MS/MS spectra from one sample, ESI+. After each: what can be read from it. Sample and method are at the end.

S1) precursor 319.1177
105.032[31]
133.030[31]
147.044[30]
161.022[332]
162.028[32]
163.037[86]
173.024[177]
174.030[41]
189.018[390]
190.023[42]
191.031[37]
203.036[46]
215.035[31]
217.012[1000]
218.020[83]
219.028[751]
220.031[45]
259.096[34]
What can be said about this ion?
Likely formula C17H18O6 ([M+H]+, ion C17H19O6+). Elutes at 242 s.

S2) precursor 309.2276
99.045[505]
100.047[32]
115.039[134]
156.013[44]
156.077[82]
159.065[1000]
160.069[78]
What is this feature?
Tentative formulas, best first: C15H33O6+ 0.82. Top candidate: [M+H]+ of C15H32O6. Under C15H33O6+: fragment formulas: 159.065 C7H11O4+, 115.039 C5H7O3+, 99.045 C5H7O2+. Elutes at 259 s.

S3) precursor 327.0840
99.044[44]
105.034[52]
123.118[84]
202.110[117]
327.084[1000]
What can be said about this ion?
Tentative composition C16H16NaO6+. Another ion of the same compound would help confirm this. Elutes at 262 s.

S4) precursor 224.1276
109.102[36] "C8H13+"
150.091[447] "C9H12NO+"
151.096[72]
152.108[141] "C9H14NO+"
164.107[35] "C10H14NO+"
194.082[118] "C10H12NO3+"
195.088[325]
209.111[30]
224.128[1000] "C12H18NO3+ precursor"
Best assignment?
Tentative composition C12H18NO3+. Estimated probability 0.81. Elutes at 261 s.

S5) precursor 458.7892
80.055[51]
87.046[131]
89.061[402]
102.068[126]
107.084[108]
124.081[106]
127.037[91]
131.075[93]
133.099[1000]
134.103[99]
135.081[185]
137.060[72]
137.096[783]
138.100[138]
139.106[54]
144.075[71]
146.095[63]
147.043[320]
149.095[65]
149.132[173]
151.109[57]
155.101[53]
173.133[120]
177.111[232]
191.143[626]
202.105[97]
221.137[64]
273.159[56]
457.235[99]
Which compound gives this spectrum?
Low-mass fragments fit 173.133 C13H17+, 149.132 C11H17+, 137.096 C9H13O+, 137.060 C8H9O2+, 135.081 C9H11O+. Elutes at 259 s.

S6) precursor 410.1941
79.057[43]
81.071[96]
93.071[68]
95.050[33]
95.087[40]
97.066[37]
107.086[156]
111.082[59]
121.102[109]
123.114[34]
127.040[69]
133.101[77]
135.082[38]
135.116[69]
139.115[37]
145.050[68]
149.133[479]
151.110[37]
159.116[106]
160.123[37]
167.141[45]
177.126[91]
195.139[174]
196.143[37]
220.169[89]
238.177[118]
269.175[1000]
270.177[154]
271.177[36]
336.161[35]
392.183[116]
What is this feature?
Mass differences fit H2O to 392.183, C2H8NO4P to 269.175. Low-mass fragments fit 149.133 C11H17+, 133.101 C10H13+, 127.040 C6H7O3+, 107.086 C8H11+. Elutes at 261 s.

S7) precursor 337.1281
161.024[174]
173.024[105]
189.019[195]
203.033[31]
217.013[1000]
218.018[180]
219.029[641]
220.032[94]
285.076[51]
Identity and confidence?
Composition C17H21O7+; not identified further. Another ion of the same compound would help confirm this. Some main peaks are unassigned, so the spectrum may be mixed. Elutes at 242 s.

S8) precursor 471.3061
81.071[44]
123.116[213] "C9H15+"
124.119[42]
125.096[54] "C8H13O+"
127.035[38]
143.096[36]
145.050[95] "C6H9O4+"
162.075[141]
202.108[535] "C9H16NO4+"
203.114[59]
216.123[59] "C10H18NO4+"
228.121[38]
258.170[52] "C13H24NO4+"
261.086[37]
261.111[88]
262.115[53]
263.117[71]
265.173[38]
279.041[44]
284.185[89]
302.196[82] "C15H28NO5+"
324.218[499] "C18H30NO4+"
325.220[127]
326.196[58] "C17H28NO5+"
331.185[209] "C15H27N2O6+"
332.196[66]
371.218[1000] "C18H31N2O6+"
372.221[169]
416.243[47]
424.299[82]
471.308[947] "C24H43N2O7+ precursor"
Annotation?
Tentative composition C24H43N2O7+. Estimated probability 0.78. Elutes at 304 s.

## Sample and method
Source given for the study: food metagenome
Acquired on: maXis
Study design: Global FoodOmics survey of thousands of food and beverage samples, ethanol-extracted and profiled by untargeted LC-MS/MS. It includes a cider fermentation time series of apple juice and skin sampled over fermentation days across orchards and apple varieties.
Extract: ethanol-water
Method: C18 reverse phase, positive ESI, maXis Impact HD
Material: beverage
Title: GFOP - Food - Plate1-26;28
MassIVE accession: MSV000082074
